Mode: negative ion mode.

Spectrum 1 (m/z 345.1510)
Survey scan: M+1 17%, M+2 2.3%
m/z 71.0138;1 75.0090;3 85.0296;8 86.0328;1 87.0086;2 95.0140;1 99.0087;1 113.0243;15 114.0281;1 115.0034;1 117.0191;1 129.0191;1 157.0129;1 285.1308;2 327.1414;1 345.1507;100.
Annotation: Precursor loses C2H4O2 to 285.1308. Observed at 4.6 min. Collision energy 15.

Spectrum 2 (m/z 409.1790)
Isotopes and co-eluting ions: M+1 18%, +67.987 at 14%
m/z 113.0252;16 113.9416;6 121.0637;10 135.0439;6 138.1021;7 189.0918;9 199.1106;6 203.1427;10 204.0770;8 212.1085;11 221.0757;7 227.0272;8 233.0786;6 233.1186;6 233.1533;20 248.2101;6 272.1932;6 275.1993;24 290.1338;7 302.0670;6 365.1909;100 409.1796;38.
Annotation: Precursor loses CO2 to 365.1909. Observed at 5.5 min. Collision energy 15.

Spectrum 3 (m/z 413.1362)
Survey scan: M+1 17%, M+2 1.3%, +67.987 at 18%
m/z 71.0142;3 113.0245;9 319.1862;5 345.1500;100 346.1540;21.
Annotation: Ranked ion formulas (unconfirmed): C18H25N2O7S- (87% of fragment height). Observed at 4.8 min. Collision energy 15.

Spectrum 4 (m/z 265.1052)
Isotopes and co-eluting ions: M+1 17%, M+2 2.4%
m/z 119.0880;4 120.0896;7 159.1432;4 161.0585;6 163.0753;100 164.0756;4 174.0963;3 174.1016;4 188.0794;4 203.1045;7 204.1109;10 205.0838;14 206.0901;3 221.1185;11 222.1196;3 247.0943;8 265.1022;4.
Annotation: Precursor loses C2H4O2 to 205.0838. Observed at 4.2 min. Collision energy 15.

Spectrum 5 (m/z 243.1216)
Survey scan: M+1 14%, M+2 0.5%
m/z 97.0669;4 99.0793;6 125.0595;3 139.1152;3 143.0691;8 143.0731;17 164.0847;4 165.0903;15 181.1211;9 183.1003;19 199.1328;100[C11H19O3-] 200.1344;20 243.1203;7.
Annotation: Tentative composition C12H19O5-. This scan alone may not settle the call. (p = 0.87). Observed at 5.1 min. Collision energy 15.

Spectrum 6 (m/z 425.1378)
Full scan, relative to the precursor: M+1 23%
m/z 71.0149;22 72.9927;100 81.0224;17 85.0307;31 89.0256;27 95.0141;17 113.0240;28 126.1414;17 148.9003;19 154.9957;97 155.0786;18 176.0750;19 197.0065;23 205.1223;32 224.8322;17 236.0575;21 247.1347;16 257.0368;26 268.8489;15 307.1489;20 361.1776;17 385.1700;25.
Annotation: Ranked ion formulas (unconfirmed): C19H25N2O7S- (87% of fragment height). Observed at 4.7 min. Collision energy 15.

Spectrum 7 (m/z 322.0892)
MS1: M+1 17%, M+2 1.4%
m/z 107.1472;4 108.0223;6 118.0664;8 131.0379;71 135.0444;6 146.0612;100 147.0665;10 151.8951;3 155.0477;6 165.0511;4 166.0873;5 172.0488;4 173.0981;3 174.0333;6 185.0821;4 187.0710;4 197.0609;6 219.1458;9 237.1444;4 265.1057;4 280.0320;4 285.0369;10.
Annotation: Ranked ion formulas (unconfirmed): C10H16N3O9- (73% of fragment height). Observed at 5.2 min. Collision energy 15.

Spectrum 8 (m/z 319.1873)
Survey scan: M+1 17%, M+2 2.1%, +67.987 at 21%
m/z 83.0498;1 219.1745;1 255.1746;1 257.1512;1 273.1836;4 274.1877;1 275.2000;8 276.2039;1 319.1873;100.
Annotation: Precursor loses CH2O2 to 273.1836. Ranked ion formulas (unconfirmed): C14H27N2O6- (72% of fragment height). Assuming C14H27N2O6-: fragment formulas: 275.2000 C13H27N2O4-, 273.1836 C13H25N2O4-, 257.1512 C12H21N2O4-, 83.0498 C5H7O-. Observed at 4.8 min. Collision energy 15.

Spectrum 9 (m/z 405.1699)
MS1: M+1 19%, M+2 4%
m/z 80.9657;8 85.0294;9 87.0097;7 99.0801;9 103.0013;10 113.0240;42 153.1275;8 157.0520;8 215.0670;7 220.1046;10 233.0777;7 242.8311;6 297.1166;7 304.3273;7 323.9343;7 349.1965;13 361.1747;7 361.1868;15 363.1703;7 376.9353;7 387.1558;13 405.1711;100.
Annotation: No confident match or formula. Observed at 4.6 min. Collision energy 15.

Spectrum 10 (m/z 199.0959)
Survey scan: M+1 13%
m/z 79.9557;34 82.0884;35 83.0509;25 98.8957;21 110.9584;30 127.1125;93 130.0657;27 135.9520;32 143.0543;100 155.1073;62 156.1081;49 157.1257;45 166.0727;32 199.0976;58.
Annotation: The ion is C10H15O4-. This scan alone may not settle the call. Much of the strong signal is not assigned to this ion. Observed at 5.5 min. Collision energy 15.

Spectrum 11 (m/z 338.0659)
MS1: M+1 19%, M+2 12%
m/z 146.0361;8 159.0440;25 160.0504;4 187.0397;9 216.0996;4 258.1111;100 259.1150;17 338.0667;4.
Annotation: Precursor loses SO3 to 258.1111. Ranked ion formulas (unconfirmed): C10H16N3O8S- (78% of fragment height). Observed at 5.0 min. Collision energy 15.

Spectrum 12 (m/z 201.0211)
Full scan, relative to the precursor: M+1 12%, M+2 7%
m/z 106.0398;4 106.0444;23 121.0656;100[C8H9O-] 122.0351;4 122.0703;7 147.8911;5 149.0579;5 160.0138;5 166.8704;3 201.0219;4[precursor].
Annotation: Ion C8H9O4S-, likely [M-H]- of C8H10O4S; structure open. This scan alone may not settle the call. (p = 0.92). Observed at 4.7 min. Collision energy 15.
Possible structures for C8H10O4S [M-H]- (probability): 3-ethylphenyl sulfate, CCc1cccc(OS(=O)(=O)O)c1 14% | 4-ethylphenyl hydrogen sulfate, CCc1ccc(OS(=O)(=O)O)cc1 12% | not listed 74%

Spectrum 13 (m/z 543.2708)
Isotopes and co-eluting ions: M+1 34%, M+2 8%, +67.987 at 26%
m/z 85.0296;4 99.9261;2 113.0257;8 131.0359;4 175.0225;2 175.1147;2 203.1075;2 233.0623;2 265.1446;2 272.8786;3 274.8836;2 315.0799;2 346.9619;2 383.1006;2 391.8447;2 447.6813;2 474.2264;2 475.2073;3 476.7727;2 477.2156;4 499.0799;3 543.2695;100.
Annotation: Precursor loses C5H8 to 475.2073. Observed at 5.0 min. Collision energy 15.

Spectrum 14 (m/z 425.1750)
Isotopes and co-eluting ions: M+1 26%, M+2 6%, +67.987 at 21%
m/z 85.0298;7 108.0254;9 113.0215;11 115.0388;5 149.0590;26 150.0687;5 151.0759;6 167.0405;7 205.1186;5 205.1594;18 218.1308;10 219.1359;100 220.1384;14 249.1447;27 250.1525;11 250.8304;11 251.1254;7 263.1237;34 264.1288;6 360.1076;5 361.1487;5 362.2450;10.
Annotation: Precursor loses C6H10O5 to 263.1237, C6H8O6 to 249.1447. Observed at 5.1 min. Collision energy 15.

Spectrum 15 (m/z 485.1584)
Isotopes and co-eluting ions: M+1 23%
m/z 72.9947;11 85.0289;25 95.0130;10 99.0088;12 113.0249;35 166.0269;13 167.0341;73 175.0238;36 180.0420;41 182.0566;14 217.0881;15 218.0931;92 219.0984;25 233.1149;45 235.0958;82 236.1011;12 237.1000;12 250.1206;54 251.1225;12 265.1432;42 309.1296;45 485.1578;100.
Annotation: Precursor loses C6H8O6 to 309.1296. Observed at 4.3 min. Collision energy 15.

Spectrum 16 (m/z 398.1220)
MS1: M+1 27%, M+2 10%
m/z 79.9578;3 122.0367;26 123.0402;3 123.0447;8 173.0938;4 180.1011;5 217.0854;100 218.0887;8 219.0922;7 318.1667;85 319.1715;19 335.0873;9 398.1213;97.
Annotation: Precursor loses SO3 to 318.1667. Ranked ion formulas (unconfirmed): C17H24N3O4S2- (81% of fragment height). Observed at 4.5 min. Collision energy 15.

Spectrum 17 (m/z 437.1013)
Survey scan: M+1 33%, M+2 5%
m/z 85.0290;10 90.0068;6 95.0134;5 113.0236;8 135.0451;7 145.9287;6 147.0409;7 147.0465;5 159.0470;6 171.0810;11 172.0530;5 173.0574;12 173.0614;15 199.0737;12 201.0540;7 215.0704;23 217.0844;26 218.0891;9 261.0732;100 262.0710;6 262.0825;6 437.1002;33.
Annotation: Ranked ion formulas (unconfirmed): C19H21N2O8S- (93% of fragment height). Observed at 5.3 min. Collision energy 15.

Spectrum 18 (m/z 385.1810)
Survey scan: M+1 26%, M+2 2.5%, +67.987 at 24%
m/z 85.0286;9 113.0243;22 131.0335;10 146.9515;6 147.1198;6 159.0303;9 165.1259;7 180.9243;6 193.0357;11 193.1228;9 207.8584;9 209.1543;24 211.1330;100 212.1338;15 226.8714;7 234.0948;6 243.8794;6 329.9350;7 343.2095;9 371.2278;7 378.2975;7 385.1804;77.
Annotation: No annotation. Observed at 5.0 min. Collision energy 15.

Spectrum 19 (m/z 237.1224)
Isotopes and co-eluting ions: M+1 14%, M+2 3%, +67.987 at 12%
m/z 128.0723;8[C6H10NO2-] 195.1132;100[C10H15N2O2-] 196.0143;3 196.1172;14 237.1210;5.
Annotation: Ion C12H17N2O3-, likely [M-H]- of C12H18N2O3; structure open. This scan alone may not settle the call. (p = 0.78). Observed at 4.3 min. Collision energy 15.

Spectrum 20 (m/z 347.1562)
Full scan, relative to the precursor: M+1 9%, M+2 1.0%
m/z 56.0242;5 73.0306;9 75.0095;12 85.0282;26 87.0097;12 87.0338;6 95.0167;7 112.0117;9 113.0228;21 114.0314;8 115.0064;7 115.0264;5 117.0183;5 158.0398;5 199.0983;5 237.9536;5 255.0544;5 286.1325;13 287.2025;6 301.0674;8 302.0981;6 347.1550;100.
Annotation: Precursor loses C2H7N to 302.0981. Observed at 4.6 min. Collision energy 15.

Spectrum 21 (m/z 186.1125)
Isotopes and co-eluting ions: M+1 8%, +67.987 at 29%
m/z 61.9580;18 79.9578;34 107.0506;100[C7H7O-] 123.0815;19[C8H11O-].
Annotation: Tentative composition C9H16NO3-. (p = 0.77). Observed at 4.9 min. Collision energy 15.

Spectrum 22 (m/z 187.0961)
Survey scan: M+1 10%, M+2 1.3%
m/z 95.0493;12[C6H7O-] 96.0546;9 97.0555;6 97.0648;25[C6H9O-] 107.0511;60[C7H7O-] 117.9475;4 123.0811;32[C8H11O-] 125.0959;100[C8H13O-] 126.0950;4 126.1001;12 136.0468;6 143.1076;5[C8H15O2-] 153.0104;5 159.0445;6 185.0604;8 187.0972;11[precursor].
Annotation: Ion C9H15O4-, likely [M-H]- of C9H16O4; structure open. This scan alone may not settle the call. (p = 0.87). Observed at 4.2 min. Collision energy 15.
Possible structures for C9H16O4 [M-H]- (probability): Azelaic acid, O=C(O)CCCCCCCC(=O)O 31% | not listed 69%

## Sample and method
MS platform: Waters SYNAPT G2-S
